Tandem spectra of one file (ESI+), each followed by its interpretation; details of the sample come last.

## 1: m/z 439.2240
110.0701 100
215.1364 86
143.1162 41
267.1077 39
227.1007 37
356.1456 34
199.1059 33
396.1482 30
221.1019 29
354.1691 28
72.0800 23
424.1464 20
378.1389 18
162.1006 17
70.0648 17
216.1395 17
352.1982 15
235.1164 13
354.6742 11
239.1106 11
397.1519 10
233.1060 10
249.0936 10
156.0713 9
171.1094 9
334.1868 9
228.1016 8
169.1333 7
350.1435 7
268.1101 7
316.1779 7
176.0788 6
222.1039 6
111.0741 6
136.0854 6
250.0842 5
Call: Small ions: 72.0800 C4H10N+, 70.0648 C4H8N+. Formula: undetermined. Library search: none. It comes off at 138 s.

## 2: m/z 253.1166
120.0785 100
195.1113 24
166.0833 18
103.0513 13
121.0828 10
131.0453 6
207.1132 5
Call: [M+H]+ of C12H16N2O4; a weak lead is Ser-phe, NC(CO)C(=O)NC(Cc1ccccc1)C(=O)O or something close to it. (p = 0.67). It comes off at 49 s.
Candidates for C12H16N2O4 [M+H]+, with the chance of each: Ser-phe, NC(CO)C(=O)NC(Cc1ccccc1)C(=O)O (67%); something else (33%)
Fragment ions: 120.0785: C8H10N+; 166.0833: C9H12NO2+ (C3H5NO2 lost); 195.1113: C10H15N2O2+ (C2H2O2 lost)

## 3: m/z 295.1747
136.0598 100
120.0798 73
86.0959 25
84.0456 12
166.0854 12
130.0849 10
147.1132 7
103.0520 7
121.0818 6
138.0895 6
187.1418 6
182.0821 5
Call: Small ions: 120.0798 C8H10N+, 86.0959 C5H12N+. Formula: undetermined. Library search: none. It comes off at 68 s.

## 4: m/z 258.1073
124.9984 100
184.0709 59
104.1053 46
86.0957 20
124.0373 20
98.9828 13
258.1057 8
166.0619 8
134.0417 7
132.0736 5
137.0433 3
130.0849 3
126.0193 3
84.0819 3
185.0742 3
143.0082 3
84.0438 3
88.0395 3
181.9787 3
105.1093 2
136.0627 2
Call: Ion formula probably C8H21NO6P+. (p = 0.80). It comes off at 16 s.
Fragment ions: 86.0957: C5H12N+; 98.9828: H4O4P+; 104.1053: C5H14NO+; 124.0373: C6H6NO2+; 124.9984: C2H6O4P+; 166.0619: C5H13NO3P+ (C3H8O3 lost); 184.0709: C5H15NO4P+ (C3H6O2 lost); 258.1057: C8H21NO6P+ precursor

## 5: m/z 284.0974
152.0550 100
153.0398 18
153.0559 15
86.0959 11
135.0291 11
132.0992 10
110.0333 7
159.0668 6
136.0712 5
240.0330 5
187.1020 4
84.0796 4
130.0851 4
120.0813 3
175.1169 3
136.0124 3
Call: Likely Guanosine, Nc1nc2c(ncn2C2OC(CO)C(O)C2O)c(=O)[nH]1 or a close isomer (C10H13N5O5, [M+H]+). (p = 0.71). It comes off at 23 s.
Fragment ions: 84.0796: C5H10N+; 110.0333: C4H4N3O+; 135.0291: C5H3N4O+; 136.0712: C3H10N3O3+; 152.0550: C5H6N5O+; 153.0398: C5H5N4O2+; 240.0330: C7H6N5O5+ (C3H8 lost)

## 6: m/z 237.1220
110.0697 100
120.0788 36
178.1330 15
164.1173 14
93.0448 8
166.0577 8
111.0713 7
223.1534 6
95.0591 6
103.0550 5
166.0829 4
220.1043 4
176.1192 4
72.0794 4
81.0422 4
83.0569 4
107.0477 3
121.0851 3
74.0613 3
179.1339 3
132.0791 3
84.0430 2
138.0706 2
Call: Likely formula C12H16N2O3 ([M+H]+, ion C12H17N2O3+). It comes off at 59 s.

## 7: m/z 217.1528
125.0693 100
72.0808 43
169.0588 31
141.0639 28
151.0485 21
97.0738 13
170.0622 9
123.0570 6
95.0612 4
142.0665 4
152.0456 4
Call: Composition C10H21N2O3+; not identified further. A better scan would help confirm this. Some main peaks are unassigned, so the spectrum may be mixed. It comes off at 28 s.

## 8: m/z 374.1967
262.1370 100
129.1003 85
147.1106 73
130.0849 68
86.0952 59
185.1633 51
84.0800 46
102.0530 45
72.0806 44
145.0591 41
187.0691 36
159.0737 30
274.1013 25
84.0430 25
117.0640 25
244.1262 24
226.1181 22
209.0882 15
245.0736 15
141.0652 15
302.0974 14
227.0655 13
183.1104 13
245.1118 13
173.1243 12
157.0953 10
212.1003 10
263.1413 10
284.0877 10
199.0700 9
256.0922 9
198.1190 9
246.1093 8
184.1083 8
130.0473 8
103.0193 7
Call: Small ions: 147.1106 C6H15N2O2+, 117.0640 C4H9N2O2+, 102.0530 C4H8NO2+, 86.0952 C5H12N+, 84.0800 C5H10N+, 72.0806 C4H10N+. Formula: undetermined. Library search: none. It comes off at 28 s.

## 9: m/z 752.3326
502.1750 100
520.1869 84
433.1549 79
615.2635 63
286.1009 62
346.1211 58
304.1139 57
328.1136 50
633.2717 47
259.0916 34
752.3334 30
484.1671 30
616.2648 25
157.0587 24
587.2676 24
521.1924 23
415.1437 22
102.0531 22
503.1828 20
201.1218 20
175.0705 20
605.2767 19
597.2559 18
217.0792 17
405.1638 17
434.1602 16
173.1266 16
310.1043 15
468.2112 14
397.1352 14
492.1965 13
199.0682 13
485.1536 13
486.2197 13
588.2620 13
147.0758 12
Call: Ion formula probably C29H50N7O16+. (p = 0.68). It comes off at 84 s.
Fragment ions: 102.0531: C4H8NO2+; 147.0758: C5H11N2O3+; 157.0587: C6H9N2O3+; 173.1266: C8H17N2O2+; 201.1218: C9H17N2O3+; 217.0792: C8H13N2O5+; 433.1549: C16H25N4O10+; 484.1671: C12H30N5O15+; 520.1869: C19H30N5O12+; 615.2635: C23H43N4O15+; 633.2717: C23H45N4O16+

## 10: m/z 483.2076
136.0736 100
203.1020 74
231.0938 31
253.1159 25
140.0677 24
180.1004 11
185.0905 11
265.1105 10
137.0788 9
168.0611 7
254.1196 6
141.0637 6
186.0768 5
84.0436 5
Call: Ion formula probably C18H35N4O9S+. Another ion of the same compound would help confirm this. (p = 0.55). It comes off at 43 s.
Fragment ions: 84.0436: C4H6NO+; 136.0736: C8H10NO+; 141.0637: C6H9N2O2+; 180.1004: C10H14NO2+; 185.0905: C8H13N2O3+; 203.1020: C8H15N2O4+; 253.1159: C12H17N2O4+

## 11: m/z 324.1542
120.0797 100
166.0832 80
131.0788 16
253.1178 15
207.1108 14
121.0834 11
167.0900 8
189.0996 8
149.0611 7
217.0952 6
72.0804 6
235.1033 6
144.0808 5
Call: Likely Ala-Ser-Phe, CC(N)C(=O)NC(CO)C(=O)NC(Cc1ccccc1)C(=O)O or a close isomer (C15H21N3O5, [M+H]+). Likely class: Polypeptides. (p = 0.77). It comes off at 82 s.
Candidates for C15H21N3O5 [M+H]+, with the chance of each: Ala-Ser-Phe, CC(N)C(=O)NC(CO)C(=O)NC(Cc1ccccc1)C(=O)O (77%); something else (23%)
Fragment ions: 72.0804: C4H10N+; 120.0797: C8H10N+; 167.0900: C6H15O5+; 189.0996: C11H13N2O+; 207.1108: C11H15N2O2+; 217.0952: C12H13N2O2+

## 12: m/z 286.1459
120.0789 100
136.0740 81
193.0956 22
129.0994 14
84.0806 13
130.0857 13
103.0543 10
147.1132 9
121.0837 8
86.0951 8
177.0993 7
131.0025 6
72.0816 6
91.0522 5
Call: Formula candidates: C14H24NO3S+, score 0.71. If right, neutral C14H23NO3S, [M+H]+. If C14H24NO3S+: fragments: 136.0740 C8H10NO+, 130.0857 C6H12NO2+, 120.0789 C8H10N+, 103.0543 C8H7+, 91.0522 C7H7+, 86.0951 C5H12N+, 84.0806 C5H10N+. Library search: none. It comes off at 135 s.

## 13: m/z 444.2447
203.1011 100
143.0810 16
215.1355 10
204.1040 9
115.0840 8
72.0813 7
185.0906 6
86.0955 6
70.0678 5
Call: Likely formula C19H33N5O7 ([M+H]+, ion C19H34N5O7+). A better scan would help confirm this. (p = 0.70). It comes off at 50 s.
Candidates for C19H33N5O7 [M+H]+, with the chance of each: CCC(C)C(NC(=O)C(N)CO)C(=O)N1CCCC1C(=O)NC(CCC(N)=O)C(=O)O (in silico) (6%); CC(C)CC(NC(=O)C(N)CO)C(=O)N1CCCC1C(=O)NC(CCC(N)=O)C(=O)O (in silico) (4%); something else (90%)
Fragment ions: 72.0813: C4H10N+; 86.0955: C5H12N+; 143.0810: C6H11N2O2+; 185.0906: C8H13N2O3+; 203.1011: C8H15N2O4+

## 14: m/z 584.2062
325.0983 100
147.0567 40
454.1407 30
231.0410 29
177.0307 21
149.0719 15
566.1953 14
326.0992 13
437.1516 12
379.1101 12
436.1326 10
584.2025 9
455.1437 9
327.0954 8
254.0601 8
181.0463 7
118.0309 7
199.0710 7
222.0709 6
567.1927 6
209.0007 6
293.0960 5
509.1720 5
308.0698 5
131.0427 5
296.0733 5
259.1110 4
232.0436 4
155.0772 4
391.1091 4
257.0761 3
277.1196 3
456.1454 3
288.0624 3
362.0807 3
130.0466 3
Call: Ion formula probably C21H38N5O10S2+. (p = 0.52). It comes off at 103 s.
Fragment ions: 118.0309: C4H8NOS+; 147.0567: C5H11N2OS+; 149.0719: C5H13N2OS+; 437.1516: C17H29N2O9S+; 584.2025: C21H38N5O10S2+ precursor

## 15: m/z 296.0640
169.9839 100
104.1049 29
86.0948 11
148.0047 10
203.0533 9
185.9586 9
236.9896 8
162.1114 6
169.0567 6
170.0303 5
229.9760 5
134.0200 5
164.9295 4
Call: Ion formula probably C8H20KNO6P+. It comes off at 14 s.

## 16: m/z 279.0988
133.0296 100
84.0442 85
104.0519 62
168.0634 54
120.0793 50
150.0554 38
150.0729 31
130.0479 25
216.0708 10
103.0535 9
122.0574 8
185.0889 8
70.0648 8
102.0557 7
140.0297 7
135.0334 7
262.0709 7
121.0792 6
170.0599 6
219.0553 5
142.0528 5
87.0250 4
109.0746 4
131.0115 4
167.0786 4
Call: Likely gamma-Glutamylmethionine, CSCCC(NC(=O)CCC(N)C(=O)O)C(=O)O (C10H18N2O5S, [M+H]+). Likely class: Carboxylic acids and derivatives. (p = 0.77). It comes off at 29 s.
Candidates for C10H18N2O5S [M+H]+, with the chance of each: gamma-Glutamylmethionine, CSCCC(NC(=O)CCC(N)C(=O)O)C(=O)O (77%); something else (23%)
Fragment ions: 70.0648: C4H8N+; 84.0442: C4H6NO+; 87.0250: C4H7S+; 103.0535: C8H7+; 104.0519: C4H10NS+; 109.0746: C6H9N2+; 120.0793: C8H10N+; 121.0792: C4H13N2S+; 130.0479: C5H8NO3+ (piece *C(=O)CCC(N)C(=O)O); 133.0296: C5H9O2S+ (piece *C(CCSC)C(=O)O); 167.0786: C8H11N2O2+; 168.0634: C8H10NO3+; 185.0889: C8H13N2O3+ (C2H6O2S lost); 262.0709: C10H16NO5S+ (NH3 lost)

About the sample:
Organism: Mus musculus
Instrument: impact
Preparation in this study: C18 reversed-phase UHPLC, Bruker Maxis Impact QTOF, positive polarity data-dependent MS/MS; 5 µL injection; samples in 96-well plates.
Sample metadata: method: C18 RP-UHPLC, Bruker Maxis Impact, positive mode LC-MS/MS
Tags: GNPS, Metabolomics, mus musculus
